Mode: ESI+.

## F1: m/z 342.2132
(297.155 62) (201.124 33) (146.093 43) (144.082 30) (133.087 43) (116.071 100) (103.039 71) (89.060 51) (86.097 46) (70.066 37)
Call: Tentative composition C14H32NO8+. This spectrum alone may not be enough to confirm it. (p = 0.60). Retention time: 1.9 min.
Fragment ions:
  89.060: C4H9O2+
  103.039: C4H7O3+
  133.087: C6H13O3+
  297.155: C12H25O8+ (C2H7N lost)

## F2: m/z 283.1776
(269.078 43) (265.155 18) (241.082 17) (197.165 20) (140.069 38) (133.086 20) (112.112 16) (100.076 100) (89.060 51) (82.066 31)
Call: By mass alone: 133.086 C6H13O3+, 112.112 C7H14N+, 100.076 C5H10NO+, 89.060 C4H9O2+, 82.066 C5H8N+. Retention time: 2.0 min.

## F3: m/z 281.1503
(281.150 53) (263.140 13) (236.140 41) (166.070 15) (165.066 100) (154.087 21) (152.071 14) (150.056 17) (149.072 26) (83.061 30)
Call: [M+H]+ of C14H20N2O4; a weak lead is CCC(C)C(N=Cc1c(CO)cnc(C)c1O)C(=O)O or something close to it. (p = 0.51). Retention time: 2.2 min.
Candidates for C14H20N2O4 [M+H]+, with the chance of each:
  CCC(C)C(N=Cc1c(CO)cnc(C)c1O)C(=O)O 35%
  Cc1ncc(CO)c(C=NC(CC(C)C)C(=O)O)c1O 13%
  Cc1ncc(CO)c(C=NCCCCCC(=O)O)c1O 4%
  other 48%
Fragment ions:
  83.061: C4H7N2+
  149.072: C8H9N2O+
  150.056: C8H8NO2+
  152.071: C8H10NO2+
  154.087: C8H12NO2+
  165.066: C8H9N2O2+
  263.140: C14H19N2O3+ (H2O lost)
  281.150: C14H21N2O4+ precursor

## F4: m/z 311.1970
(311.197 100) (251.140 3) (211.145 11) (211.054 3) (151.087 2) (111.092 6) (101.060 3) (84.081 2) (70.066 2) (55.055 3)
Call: Tentative composition C16H27N2O4+. This spectrum alone may not be enough to confirm it. (p = 0.65). Retention time: 2.2 min.
Fragment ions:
  55.055: C4H7+
  70.066: C4H8N+
  84.081: C5H10N+
  101.060: C5H9O2+
  111.092: C6H11N2+
  151.087: C8H11N2O+
  211.145: C11H19N2O2+
  251.140: C13H19N2O3+ (C3H8O lost)
  311.197: C16H27N2O4+ precursor

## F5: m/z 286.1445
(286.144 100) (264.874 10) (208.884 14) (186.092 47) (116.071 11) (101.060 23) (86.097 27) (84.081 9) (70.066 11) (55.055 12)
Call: C17H20NO3+; most likely C17H19NO3 as [M+H]+. No structure assigned. (p = 0.79). Retention time: 2.3 min.
Fragment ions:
  55.055: C4H7+
  70.066: C4H8N+
  84.081: C5H10N+
  86.097: C5H12N+
  101.060: C5H9O2+
  116.071: C5H10NO2+
  186.092: C12H12NO+
  286.144: C17H20NO3+ precursor

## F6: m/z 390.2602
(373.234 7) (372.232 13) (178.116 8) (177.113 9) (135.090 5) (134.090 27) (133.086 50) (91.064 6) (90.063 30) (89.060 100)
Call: Formula candidates: C18H36N3O6+ 0.63. Top candidate: [M+H]+ of C18H35N3O6. Under C18H36N3O6+: fragment formulas: 373.234 C18H33N2O6+, 177.113 C8H17O4+, 133.086 C6H13O3+, 89.060 C4H9O2+. Retention time: 2.4 min.

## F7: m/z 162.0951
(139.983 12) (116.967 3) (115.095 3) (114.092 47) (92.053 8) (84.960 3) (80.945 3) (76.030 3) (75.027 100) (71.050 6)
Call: Tentatively N-(2-methylsulfanylethyl)butanamide, CCCC(=O)NCCSC (C7H15NOS, [M+H]+). (p = 0.67). Retention time: 2.4 min.
Candidates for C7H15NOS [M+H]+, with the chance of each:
  N-(2-methylsulfanylethyl)butanamide, CCCC(=O)NCCSC 67%
  other 33%
Fragment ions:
  71.050: C4H7O+ (C3H9NS lost)
  75.027: C3H7S+ (C4H9NO lost)
  92.053: C3H10NS+ (C4H6O lost)
  114.092: C6H12NO+ (CH4S lost)

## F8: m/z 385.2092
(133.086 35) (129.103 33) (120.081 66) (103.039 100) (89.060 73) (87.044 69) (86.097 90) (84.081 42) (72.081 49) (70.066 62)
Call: Formula candidates: C17H29N4O6+ 0.66. Top candidate: [M+H]+ of C17H28N4O6. Under C17H29N4O6+: fragment formulas: 133.086 C6H13O3+, 129.103 C6H13N2O+, 120.081 C8H10N+, 103.039 C4H7O3+, 89.060 C4H9O2+, 87.044 C4H7O2+, 86.097 C5H12N+, 84.081 C5H10N+, 72.081 C4H10N+, 70.066 C4H8N+. Retention time: 2.4 min.

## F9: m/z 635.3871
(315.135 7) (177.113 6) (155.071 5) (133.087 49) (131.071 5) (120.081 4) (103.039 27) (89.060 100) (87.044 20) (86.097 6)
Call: [M+H]+ of C28H58O15, probably HO-PEG14-OH, OCCOCCOCCOCCOCCOCCOCCOCCOCCOCCOCCOCCOCCOCCO. Class: Organooxygen compounds. (p = 0.79). Retention time: 2.9 min.
Candidates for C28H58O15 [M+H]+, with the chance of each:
  HO-PEG14-OH, OCCOCCOCCOCCOCCOCCOCCOCCOCCOCCOCCOCCOCCOCCO 79%
  other 21%
Fragment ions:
  87.044: C4H7O2+
  89.060: C4H9O2+
  103.039: C4H7O3+
  131.071: C6H11O3+
  133.087: C6H13O3+
  155.071: C8H11O3+
  177.113: C8H17O4+

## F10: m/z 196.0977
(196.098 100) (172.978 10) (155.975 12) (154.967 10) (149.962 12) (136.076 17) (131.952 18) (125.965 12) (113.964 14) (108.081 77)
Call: Tentative composition C10H14NO3+. This spectrum alone may not be enough to confirm it. (p = 0.62). Retention time: 3.0 min.
Candidates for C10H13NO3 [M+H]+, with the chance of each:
  3-(5-formyl-2,4-dimethyl-1H-pyrrol-3-yl)propanoic acid, Cc1[nH]c(C=O)c(C)c1CCC(=O)O 27%
  methyl 3-(2-formyl-4-methyl-1H-pyrrol-3-yl)propanoate, COC(=O)CCc1c(C)c[nH]c1C=O 4%
  3-(4-ethyl-5-formyl-1H-pyrrol-3-yl)propanoic acid, CCc1c(CCC(=O)O)c[nH]c1C=O 3%
  other 66%
Fragment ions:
  108.081: C7H10N+ (C3H4O3 lost)
  136.076: C8H10NO+ (C2H4O2 lost)
  196.098: C10H14NO3+ precursor

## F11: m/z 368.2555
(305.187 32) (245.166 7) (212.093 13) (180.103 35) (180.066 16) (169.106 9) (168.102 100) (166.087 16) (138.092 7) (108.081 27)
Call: Tentative composition C19H34N3O4+. (p = 0.85). Retention time: 3.1 min.
Fragment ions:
  108.081: C7H10N+
  138.092: C8H12NO+
  166.087: C9H12NO2+
  168.102: C9H14NO2+
  180.066: C9H10NO3+
  180.103: C10H14NO2+
  212.093: C10H14NO4+
  305.187: C17H25N2O3+ (C2H9NO lost)

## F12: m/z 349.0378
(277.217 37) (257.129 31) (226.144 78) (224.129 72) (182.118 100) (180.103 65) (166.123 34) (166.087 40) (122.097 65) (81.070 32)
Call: Composition C12H14KN4O4S+; not identified further. This ion alone may not settle the call. Retention time: 3.4 min.

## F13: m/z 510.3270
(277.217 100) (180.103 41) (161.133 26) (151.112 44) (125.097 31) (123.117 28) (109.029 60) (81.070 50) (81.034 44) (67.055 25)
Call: Tentative composition C24H48NO10+. A better scan would help confirm this. (p = 0.81). Retention time: 3.5 min.
Fragment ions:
  67.055: C5H7+
  81.034: C5H5O+
  81.070: C6H9+
  109.029: C6H5O2+
  123.117: C9H15+
  125.097: C8H13O+
  151.112: C10H15O+
  161.133: C12H17+
  180.103: C10H14NO2+
  277.217: C18H29O2+

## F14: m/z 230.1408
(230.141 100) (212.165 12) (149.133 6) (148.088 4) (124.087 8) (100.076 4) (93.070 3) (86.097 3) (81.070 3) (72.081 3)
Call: Tentative composition C12H16N5+. Retention time: 3.5 min.

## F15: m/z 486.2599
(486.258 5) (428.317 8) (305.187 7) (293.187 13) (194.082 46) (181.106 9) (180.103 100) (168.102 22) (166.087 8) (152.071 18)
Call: C26H36N3O6+; most likely C26H35N3O6 as [M+H]+. No structure assigned. (p = 0.79). Retention time: 3.7 min.
Candidates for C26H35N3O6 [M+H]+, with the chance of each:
  CCC1C(=O)NC(Cc2[nH]c(Cc3[nH]c(C=O)c(C)c3CCC(=O)O)c(CCC(=O)O)c2C)C1C (in silico) 12%
  other 88%
Fragment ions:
  152.071: C8H10NO2+
  166.087: C9H12NO2+
  168.102: C9H14NO2+
  180.103: C10H14NO2+
  194.082: C10H12NO3+
  293.187: C16H25N2O3+
  305.187: C17H25N2O3+
  486.258: C26H36N3O6+ precursor

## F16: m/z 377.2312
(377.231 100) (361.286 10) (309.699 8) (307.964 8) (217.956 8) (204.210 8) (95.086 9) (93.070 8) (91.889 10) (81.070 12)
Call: Tentative composition C20H34NaO5+. This ion alone may not settle the call. Retention time: 4.1 min.

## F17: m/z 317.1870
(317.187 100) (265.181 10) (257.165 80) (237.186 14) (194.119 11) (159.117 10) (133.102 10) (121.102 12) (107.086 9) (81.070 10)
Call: C18H25N2O3+; most likely C18H24N2O3 as [M+H]+. No structure assigned. A better scan would help confirm this. (p = 0.91). Retention time: 4.1 min.
Fragment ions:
  81.070: C6H9+
  107.086: C8H11+
  121.102: C9H13+
  133.102: C10H13+
  159.117: C12H15+
  194.119: C11H16NO2+
  257.165: C16H21N2O+ (C2H4O2 lost)
  317.187: C18H25N2O3+ precursor

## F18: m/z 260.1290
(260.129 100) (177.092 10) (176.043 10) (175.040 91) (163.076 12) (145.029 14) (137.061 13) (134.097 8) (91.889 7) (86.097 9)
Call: Tentatively Ilepcimide, O=C(C=Cc1ccc2c(c1)OCO2)N1CCCCC1 (C15H17NO3, [M+H]+). (p = 0.64). Retention time: 4.2 min.
Candidates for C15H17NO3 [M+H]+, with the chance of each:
  Ilepcimide, O=C(C=Cc1ccc2c(c1)OCO2)N1CCCCC1 64%
  other 36%
Fragment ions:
  86.097: C5H12N+
  134.097: C9H12N+
  137.061: C8H9O2+
  145.029: C9H5O2+
  163.076: C10H11O2+ (C5H7NO lost)
  175.040: C10H7O3+ (C5H11N lost)
  177.092: C11H13O2+ (C4H5NO lost)
  260.129: C15H18NO3+ precursor

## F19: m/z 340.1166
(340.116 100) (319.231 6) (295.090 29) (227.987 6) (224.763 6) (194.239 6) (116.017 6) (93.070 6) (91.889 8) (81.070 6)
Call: Composition C17H19NNaO5+; not identified further. This ion alone may not settle the call. Retention time: 4.3 min.

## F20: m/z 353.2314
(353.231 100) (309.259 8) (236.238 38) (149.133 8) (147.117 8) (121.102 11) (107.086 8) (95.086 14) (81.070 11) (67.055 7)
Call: C18H34NaO5+; most likely C18H34O5 as [M+Na]+. No structure assigned. (p = 0.76). Retention time: 4.5 min.
Fragment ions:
  67.055: C5H7+
  81.070: C6H9+
  95.086: C7H11+
  107.086: C8H11+
  121.102: C9H13+
  147.117: C11H15+
  149.133: C11H17+
  353.231: C18H34NaO5+ precursor

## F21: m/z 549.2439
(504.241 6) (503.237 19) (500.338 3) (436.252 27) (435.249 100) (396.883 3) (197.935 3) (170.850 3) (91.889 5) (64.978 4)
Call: Formula candidates: C31H37N2O5S+ 0.17. Retention time: 4.7 min.

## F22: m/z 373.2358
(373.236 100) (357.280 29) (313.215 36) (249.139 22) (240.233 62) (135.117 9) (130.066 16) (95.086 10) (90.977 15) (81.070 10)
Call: Neutral losses: C2H4O2 to 313.215. By mass alone: 135.117 C10H15+, 130.066 C9H8N+, 95.086 C7H11+, 81.070 C6H9+. Retention time: 4.9 min.

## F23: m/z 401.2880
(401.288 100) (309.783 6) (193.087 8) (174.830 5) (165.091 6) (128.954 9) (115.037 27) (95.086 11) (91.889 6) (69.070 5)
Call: By mass alone: 95.086 C7H11+, 69.070 C5H9+. Retention time: 5.1 min.

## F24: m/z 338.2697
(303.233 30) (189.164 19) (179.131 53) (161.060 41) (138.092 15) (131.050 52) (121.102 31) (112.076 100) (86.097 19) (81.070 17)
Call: Tentative composition C20H36NO3+. (p = 0.81). Retention time: 5.3 min.
Fragment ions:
  81.070: C6H9+
  121.102: C9H13+
  131.050: C9H7O+
  161.060: C10H9O2+
  179.131: C11H17NO+•
  189.164: C14H21+
  303.233: C20H31O2+ (H2O + NH3 lost)

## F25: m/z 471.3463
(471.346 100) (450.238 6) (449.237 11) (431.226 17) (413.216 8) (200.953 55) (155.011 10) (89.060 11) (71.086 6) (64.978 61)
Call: By mass alone: 89.060 C4H9O2+, 71.086 C5H11+. Retention time: 5.8 min.

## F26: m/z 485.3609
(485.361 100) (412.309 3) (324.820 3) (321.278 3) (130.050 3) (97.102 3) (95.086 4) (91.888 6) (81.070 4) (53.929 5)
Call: Composition C29H50NaO4+; not identified further. This ion alone may not settle the call. Retention time: 5.9 min.

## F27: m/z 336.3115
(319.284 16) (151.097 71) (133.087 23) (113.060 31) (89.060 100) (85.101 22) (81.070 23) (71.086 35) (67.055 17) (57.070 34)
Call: [M+NH4]+ of C18H38O4; probably Triethylene Glycol Monododecyl Ether, CCCCCCCCCCCCOCCOCCOCCO or a near isomer. Class: Organooxygen compounds. (p = 0.74). Retention time: 6.0 min.
Candidates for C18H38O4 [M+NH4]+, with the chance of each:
  Triethylene Glycol Monododecyl Ether, CCCCCCCCCCCCOCCOCCOCCO 74%
  2-[2-[2-(10-methylundecoxy)ethoxy]ethoxy]ethanol, CC(C)CCCCCCCCCOCCOCCOCCO 3%
  other 23%
Fragment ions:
  57.070: C4H9+
  67.055: C5H7+
  71.086: C5H11+
  81.070: C6H9+
  85.101: C6H13+
  113.060: C6H9O2+
  151.097: C6H15O4+
  319.284: C18H39O4+ (NH3 lost)

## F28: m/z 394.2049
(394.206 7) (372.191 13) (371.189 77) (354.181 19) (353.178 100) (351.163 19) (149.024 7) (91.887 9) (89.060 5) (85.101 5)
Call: By mass alone: 89.060 C4H9O2+, 85.101 C6H13+. Retention time: 6.1 min.

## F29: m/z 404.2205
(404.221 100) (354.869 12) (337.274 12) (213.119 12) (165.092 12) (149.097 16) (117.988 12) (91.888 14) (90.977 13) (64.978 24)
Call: Composition C24H31NNaO3+; not identified further. This ion alone may not settle the call. Some main peaks are unassigned, so the spectrum may be mixed. Retention time: 6.1 min.

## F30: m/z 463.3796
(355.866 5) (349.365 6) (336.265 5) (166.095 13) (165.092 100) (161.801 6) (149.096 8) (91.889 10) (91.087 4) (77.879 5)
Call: Tentative composition C29H51O4+. Class: Prenol lipids. (p = 0.72). Retention time: 6.2 min.
Candidates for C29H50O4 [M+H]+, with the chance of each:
  Cc1c(C)c2c(c(C)c1O)CCC(C)(CCCC(C)CCCC(C)(O)CCCC(C)(C)O)O2 37%
  CC1=C(C)C(=O)C(CCC(C)(O)CCCC(C)CCCC(C)CCCC(C)CO)=C(C)C1=O 6%
  CC1=C(C)C(=O)C(CCC(C)(O)CCCC(C)CCCC(C)CCCC(C)(C)O)=C(C)C1=O 5%
  Cc1c(C)c2c(c(C)c1O)CCC(C)(CCCC(C)CC(O)CC(C)CCCC(C)(C)O)O2 5%
  other 47%
Fragment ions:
  149.096: C10H13O+
  165.092: C10H13O2+

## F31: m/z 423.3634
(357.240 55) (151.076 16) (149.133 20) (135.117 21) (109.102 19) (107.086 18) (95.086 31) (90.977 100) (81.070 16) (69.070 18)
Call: Tentative composition C30H47O+. (p = 0.77). Retention time: 6.3 min.
Fragment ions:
  69.070: C5H9+
  81.070: C6H9+
  95.086: C7H11+
  107.086: C8H11+
  109.102: C8H13+
  135.117: C10H15+
  149.133: C11H17+

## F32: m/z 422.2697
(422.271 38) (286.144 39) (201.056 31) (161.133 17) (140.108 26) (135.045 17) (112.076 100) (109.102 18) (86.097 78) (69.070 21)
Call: C27H36NO3+; most likely C27H35NO3 as [M+H]+. No structure assigned. (p = 0.77). Retention time: 6.4 min.
Candidates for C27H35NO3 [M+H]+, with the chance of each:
  CC(C)=CCCC1=CCC(C=Cc2ccc3c(c2)OCO3)C(C(=O)N2CCCCC2)C1 (in silico) 10%
  other 90%
Fragment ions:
  69.070: C5H9+
  86.097: C5H12N+
  109.102: C8H13+
  112.076: C6H10NO+
  135.045: C8H7O2+
  140.108: C8H14NO+
  161.133: C12H17+
  201.056: C12H9O3+
  422.271: C27H36NO3+ precursor

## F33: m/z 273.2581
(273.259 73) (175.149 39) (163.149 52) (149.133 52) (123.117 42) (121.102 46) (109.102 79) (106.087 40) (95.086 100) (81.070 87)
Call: By mass alone: 163.149 C12H19+, 149.133 C11H17+, 123.117 C9H15+, 121.102 C9H13+, 109.102 C8H13+, 95.086 C7H11+, 81.070 C6H9+. Retention time: 6.9 min.

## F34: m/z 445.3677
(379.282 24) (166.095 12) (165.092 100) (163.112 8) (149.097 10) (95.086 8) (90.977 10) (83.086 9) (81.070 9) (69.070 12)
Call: C29H49O3+; most likely C29H48O3 as [M+H]+. No structure assigned. (p = 0.74). Retention time: 6.9 min.
Candidates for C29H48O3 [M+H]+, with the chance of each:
  Cc1c(C)c2c(c(C)c1O)CC(=O)C(C)(CCCC(C)CCCC(C)CCCC(C)C)O2 6%
  Cc1c(C)c2c(c(C)c1O)CCC(C)(CCCC(C)CCCC(C)CCCC(C)C=O)O2 (in silico) 3%
  Cc1c(C)c2c(c(C)c1O)CCC(C)(C(=O)CCC(C)CCCC(C)CCCC(C)C)O2 (in silico) 3%
  other 88%
Fragment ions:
  69.070: C5H9+
  81.070: C6H9+
  83.086: C6H11+
  95.086: C7H11+
  149.097: C10H13O+
  163.112: C11H15O+
  165.092: C10H13O2+

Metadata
Sample origin: Homo sapiens
Acquired on: Q Exactive
Study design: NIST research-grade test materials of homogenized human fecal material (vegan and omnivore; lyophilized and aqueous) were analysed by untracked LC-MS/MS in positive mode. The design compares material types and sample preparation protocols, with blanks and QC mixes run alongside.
Sample: treatment: vegan diet; material form: aqueous; extract: methanol-water (1:1); material: feces; method: Q Exactive, C18 reverse phase, positive mode
Study: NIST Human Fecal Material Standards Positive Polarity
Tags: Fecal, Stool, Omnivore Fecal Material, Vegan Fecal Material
